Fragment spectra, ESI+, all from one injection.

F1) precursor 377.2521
'55.054': 151 C4H7+, '67.054': 84 C5H7+, '69.070': 72 C5H9+, '71.049': 69 C4H7O+,
'79.054': 105 C6H7+, '81.070': 111 C6H9+, '83.049': 63 C5H7O+, '83.085': 175 C6H11+,
'95.085': 84 C7H11+, '97.101': 413 C7H13+, '99.044': 86 C5H7O2+, '107.085': 211 C8H11+,
'123.080': 60 C8H11O+, '125.096': 645 C8H13O+, '127.112': 60 C8H15O+, '143.107': 210 C8H15O2+,
'217.143': 1000 C11H21O4+, '218.147': 83, '267.197': 61, '317.208': 76,
'337.104': 102, '359.245': 409
What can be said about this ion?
Best ion formula, uncertain: C19H37O7+. It comes off at 264 s.

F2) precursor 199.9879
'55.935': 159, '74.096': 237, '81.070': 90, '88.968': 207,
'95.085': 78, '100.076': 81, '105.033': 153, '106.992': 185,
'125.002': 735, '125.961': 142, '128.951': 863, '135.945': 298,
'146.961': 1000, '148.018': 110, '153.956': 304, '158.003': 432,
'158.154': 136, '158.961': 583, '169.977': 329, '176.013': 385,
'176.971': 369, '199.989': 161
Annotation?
Likely iron adduct ion: FeC5H8N2O3+. It comes off at 265 s.

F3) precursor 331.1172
'81.070': 38 C6H9+, '95.085': 34 C7H11+, '125.096': 34 C8H13O+, '135.080': 33 C9H11O+,
'137.060': 68 C8H9O2+, '149.060': 234 C9H9O2+, '156.044': 35, '165.070': 37 C13H9+,
'183.080': 44 C13H11O+, '209.117': 92, '211.075': 81 C14H11O2+, '225.091': 33 C15H13O2+,
'238.062': 41 C15H10O3+•, '243.101': 40 C15H15O3+ loss of C3H4O3, '251.164': 39, '253.085': 35 C16H13O3+ loss of C2H6O3,
'271.096': 62 C16H15O4+ loss of C2H4O2, '295.190': 76, '299.092': 39 C17H15O5+ loss of CH4O, '315.086': 103 C17H15O6+ loss of CH4,
'316.090': 39, '331.117': 1000 C18H19O6+ (precursor)
Identity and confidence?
Ion C18H19O6+, likely [M+H]+ of C18H18O6; structure open. It comes off at 265 s.

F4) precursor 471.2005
'107.049': 87 C7H7O+, '133.065': 93 C9H9O+, '137.060': 127 C8H9O2+, '147.044': 32,
'147.080': 41 C10H11O+, '161.060': 92 C10H9O2+, '162.068': 107 C10H10O2+•, '163.075': 47 C10H11O2+,
'185.096': 64 C13H13O+, '229.086': 42 C14H13O3+, '235.075': 85 C16H11O2+, '249.127': 30,
'255.101': 47 C16H15O3+, '267.101': 55 C17H15O3+, '277.122': 71 C19H17O2+, '309.148': 1000 C20H21O3+,
'310.152': 137
Annotation?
Best ion formula, uncertain: C26H31O8+. It comes off at 265 s.

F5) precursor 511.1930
'73.028': 19 C3H5O2+, '87.044': 26 C4H7O2+, '89.060': 95 C4H9O2+, '95.049': 20 C6H7O+,
'99.044': 27 C5H7O2+, '107.085': 21 C8H11+, '109.065': 19 C7H9O+, '121.101': 17 C9H13+,
'123.080': 18 C8H11O+, '125.096': 42 C8H13O+, '133.086': 56 C6H13O3+, '137.060': 20 C8H9O2+,
'140.068': 20, '149.096': 18 C10H13O+, '167.070': 45 C9H11O3+, '185.042': 27 C6H10NaO5+,
'189.112': 18 C9H17O4+, '227.127': 21 C12H19O4+, '245.138': 23 C12H21O5+, '333.108': 28,
'475.252': 33, '511.192': 1000 C26H32NaO9+ (precursor)
What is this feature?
Ion C26H32NaO9+, likely [M+Na]+ of C26H32O9; structure open. Another ion of the same compound would help confirm this. It comes off at 265 s.

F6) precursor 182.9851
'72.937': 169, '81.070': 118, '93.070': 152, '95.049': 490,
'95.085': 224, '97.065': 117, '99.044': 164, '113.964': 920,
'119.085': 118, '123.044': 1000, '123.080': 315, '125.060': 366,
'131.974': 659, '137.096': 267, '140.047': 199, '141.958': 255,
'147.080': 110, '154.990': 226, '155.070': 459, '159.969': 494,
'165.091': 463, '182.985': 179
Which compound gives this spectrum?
Likely iron adduct ion: FeC5H7N2O2+. It comes off at 266 s.

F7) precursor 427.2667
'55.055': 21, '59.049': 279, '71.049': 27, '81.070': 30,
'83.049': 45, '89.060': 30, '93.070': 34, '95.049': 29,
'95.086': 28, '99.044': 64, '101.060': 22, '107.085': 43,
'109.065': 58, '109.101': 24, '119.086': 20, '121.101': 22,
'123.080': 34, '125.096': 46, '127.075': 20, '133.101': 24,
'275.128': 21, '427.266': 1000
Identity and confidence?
By mass alone: 133.101 C10H13+, 127.075 C7H11O2+, 125.096 C8H13O+, 123.080 C8H11O+, 121.101 C9H13+, 119.086 C9H11+, 109.101 C8H13+, 109.065 C7H9O+, 107.085 C8H11+, 101.060 C5H9O2+, 99.044 C5H7O2+, 95.086 C7H11+, 95.049 C6H7O+, 93.070 C7H9+, 89.060 C4H9O2+, 83.049 C5H7O+, 81.070 C6H9+, 71.049 C4H7O+, 59.049 C3H7O+, 55.055 C4H7+. Candidate ion formulas, none certain: C21H40NaO7+, score 0.08. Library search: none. It comes off at 266 s.

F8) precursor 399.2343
'55.055': 25 C4H7+, '57.070': 29 C4H9+, '71.049': 51 C4H7O+, '81.070': 29 C6H9+,
'83.086': 27 C6H11+, '89.060': 40 C4H9O2+, '93.070': 23 C7H9+, '95.049': 23 C6H7O+,
'95.085': 29 C7H11+, '97.101': 24 C7H13+, '99.044': 95 C5H7O2+, '107.086': 29 C8H11+,
'109.065': 27 C7H9O+, '109.101': 22 C8H13+, '123.080': 23 C8H11O+, '125.096': 45 C8H13O+,
'149.060': 67 C9H9O2+, '183.101': 23 C10H15O3+, '199.073': 38, '302.285': 23,
'372.206': 175, '399.237': 1000 C19H36NaO7+ (precursor)
What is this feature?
Ion C19H36NaO7+, likely [M+Na]+ of C19H36O7; structure open. This scan alone may not settle the call. It comes off at 267 s.

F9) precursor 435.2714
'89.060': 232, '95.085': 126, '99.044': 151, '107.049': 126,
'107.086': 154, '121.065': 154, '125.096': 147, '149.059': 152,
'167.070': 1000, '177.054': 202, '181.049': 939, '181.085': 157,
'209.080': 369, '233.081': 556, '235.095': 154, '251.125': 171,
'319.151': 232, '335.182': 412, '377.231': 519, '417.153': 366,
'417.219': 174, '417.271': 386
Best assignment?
By mass alone: 125.096 C8H13O+, 121.065 C8H9O+, 107.086 C8H11+, 107.049 C7H7O+, 99.044 C5H7O2+, 95.085 C7H11+, 89.060 C4H9O2+. Often a marker: 89.060 (polyethylene glycol unit); isomers are possible. Candidate ion formulas, none certain: C23H40NaO6+, score 0.12. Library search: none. It comes off at 268 s.

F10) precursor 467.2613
'123.042': 85 C5H8NaO2+, '125.096': 33, '167.068': 80 C7H12NaO3+, '207.100': 39,
'233.115': 78 C12H18NaO3+, '245.139': 36, '251.125': 1000 C12H20NaO4+, '252.128': 73,
'265.141': 131 C13H22NaO4+, '291.156': 65 C15H24NaO4+, '293.136': 161 C14H22NaO5+, '309.167': 104 C15H26NaO5+,
'351.179': 95 C17H28NaO6+, '449.257': 46, '467.264': 620 C23H40NaO8+ (precursor)
What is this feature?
Ion C23H40NaO8+, likely [M+Na]+ of C23H40O8; structure open. This scan alone may not settle the call. It comes off at 268 s.

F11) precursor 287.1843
'67.054': 44 C5H7+, '69.034': 57 C4H5O+, '69.070': 56 C5H9+, '81.070': 91 C6H9+,
'83.085': 143 C6H11+, '93.070': 54 C7H9+, '95.085': 71 C7H11+, '97.065': 46 C6H9O+,
'101.096': 40, '107.086': 56 C8H11+, '109.101': 49 C8H13+, '113.060': 1000 C6H9O2+,
'114.063': 46, '119.107': 53 C6H15O2+, '121.101': 45 C9H13+, '143.118': 66,
'149.132': 177 C11H17+, '167.143': 97 C11H19O+, '187.148': 44 C14H19+, '223.169': 50 C14H23O2+ loss of CH2O2 + H2O,
'231.159': 205 C12H23O4+ loss of C3H4O, '287.185': 257 C15H27O5+ (precursor)
What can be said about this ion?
Ion C15H27O5+, likely [M+H]+ of C15H26O5; structure open. It comes off at 268 s.
Possible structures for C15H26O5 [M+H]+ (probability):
  12-(oxiran-2-ylmethoxy)-12-oxododecanoic acid, O=C(O)CCCCCCCCCCC(=O)OCC1CO1 (0.11)
  O=C1CCCCCCCCCCC(=O)OC(CO)CO1 (in silico) (0.03)
  not listed (0.86)

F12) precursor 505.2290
'83.049': 119 C5H7O+, '83.085': 194 C6H11+, '89.060': 97 C4H9O2+, '101.060': 165 C5H9O2+,
'111.044': 278 C6H7O2+, '111.080': 153 C7H11O+, '125.096': 81 C8H13O+, '129.054': 188 C6H9O3+,
'137.060': 134 C8H9O2+, '147.065': 97 C6H11O4+, '157.085': 90 C8H13O3+, '175.096': 322 C8H15O4+,
'185.081': 520 C9H13O4+, '203.091': 202 C9H15O5+, '213.112': 1000 C11H17O4+, '231.122': 256 C11H19O5+,
'309.148': 153 C20H21O3+, '323.149': 93 C17H23O6+, '331.138': 137 C15H23O8+, '341.159': 350 C17H25O7+,
'349.161': 111, '359.170': 714 C17H27O8+
Which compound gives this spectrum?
Best ion formula, uncertain: C23H37O12+. It comes off at 269 s.

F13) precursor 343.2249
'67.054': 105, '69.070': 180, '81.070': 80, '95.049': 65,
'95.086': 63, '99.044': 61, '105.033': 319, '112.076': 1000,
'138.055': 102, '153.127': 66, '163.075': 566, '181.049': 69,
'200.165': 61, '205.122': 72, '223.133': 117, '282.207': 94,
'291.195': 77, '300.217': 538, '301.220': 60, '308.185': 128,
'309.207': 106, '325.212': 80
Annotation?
By mass alone: 153.127 C10H17O+, 138.055 C7H8NO2+, 112.076 C6H10NO+, 99.044 C5H7O2+, 95.086 C7H11+, 95.049 C6H7O+, 81.070 C6H9+, 69.070 C5H9+, 67.054 C5H7+. Formula: undetermined. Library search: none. It comes off at 269 s.

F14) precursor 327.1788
'81.070': 198 C6H9+, '89.060': 289 C4H9O2+, '95.086': 214 C7H11+, '99.044': 318 C5H7O2+,
'107.049': 282 C7H7O+, '107.085': 198 C8H11+, '125.096': 183 C8H13O+, '127.112': 338 C8H15O+,
'133.065': 258 C9H9O+, '134.068': 191, '137.060': 362 C8H9O2+, '155.106': 210 C9H15O2+,
'163.112': 461 C11H15O+, '178.059': 222, '179.067': 194, '205.122': 317 C13H17O2+,
'223.132': 388 C13H19O3+, '249.185': 479 C16H25O2+ loss of CH2O4, '291.160': 234, '291.197': 365,
'309.207': 241, '327.179': 1000 C17H27O6+ (precursor)
Which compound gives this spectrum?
Best ion formula, uncertain: C17H27O6+. This scan alone may not settle the call. It comes off at 269 s.

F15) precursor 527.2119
'59.049': 87 C3H7O+, '73.028': 120 C3H5O2+, '83.086': 78 C6H11+, '89.059': 326 C4H9O2+,
'95.049': 80 C6H7O+, '99.044': 107 C5H7O2+, '109.064': 92 C7H9O+, '111.080': 82 C7H11O+,
'125.096': 126 C8H13O+, '133.086': 210 C6H13O3+, '169.047': 235 C6H10NaO4+, '175.096': 80 C8H15O4+,
'184.073': 119 C9H12O4+•, '185.080': 79 C9H13O4+, '197.078': 181 C8H14NaO4+, '213.112': 94 C11H17O4+,
'229.142': 145, '347.125': 193, '353.120': 345 C15H22NaO8+, '364.128': 384,
'365.135': 1000, '381.151': 703 C17H26NaO8+
What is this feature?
Best ion formula, uncertain: C23H36NaO12+. It comes off at 269 s.

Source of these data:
Acquired on: Q Exactive
Run details: run type: pooled QC; method: C18 positive ESI Q Exactive Plus
Project: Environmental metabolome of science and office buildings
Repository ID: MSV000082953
